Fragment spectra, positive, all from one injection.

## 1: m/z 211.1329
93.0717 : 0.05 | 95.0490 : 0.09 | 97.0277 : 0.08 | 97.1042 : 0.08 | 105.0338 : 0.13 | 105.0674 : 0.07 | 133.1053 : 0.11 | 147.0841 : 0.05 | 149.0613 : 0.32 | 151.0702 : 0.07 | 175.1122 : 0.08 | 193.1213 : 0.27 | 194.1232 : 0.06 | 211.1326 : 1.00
Ion formula C12H19O3+; adduct and structure open. Retention time: 4.6 min.

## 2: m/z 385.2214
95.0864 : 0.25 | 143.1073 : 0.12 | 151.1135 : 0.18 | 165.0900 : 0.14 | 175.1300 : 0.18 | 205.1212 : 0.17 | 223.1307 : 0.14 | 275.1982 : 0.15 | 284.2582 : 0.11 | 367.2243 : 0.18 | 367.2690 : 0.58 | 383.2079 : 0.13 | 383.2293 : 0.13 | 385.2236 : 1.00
Best ion formula, uncertain: C20H33O7+. A better scan would help confirm this. Retention time: 4.6 min.

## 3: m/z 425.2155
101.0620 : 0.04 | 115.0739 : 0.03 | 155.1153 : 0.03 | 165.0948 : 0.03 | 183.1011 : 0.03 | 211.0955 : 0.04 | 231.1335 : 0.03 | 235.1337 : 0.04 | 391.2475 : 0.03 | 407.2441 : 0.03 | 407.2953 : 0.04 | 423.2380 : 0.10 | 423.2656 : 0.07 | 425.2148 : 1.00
Best ion formula, uncertain: C22H33O8+. This ion alone may not settle the call. Retention time: 4.6 min.

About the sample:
Organism listed for the study: Homo sapiens
Instrument: maXis
Preparation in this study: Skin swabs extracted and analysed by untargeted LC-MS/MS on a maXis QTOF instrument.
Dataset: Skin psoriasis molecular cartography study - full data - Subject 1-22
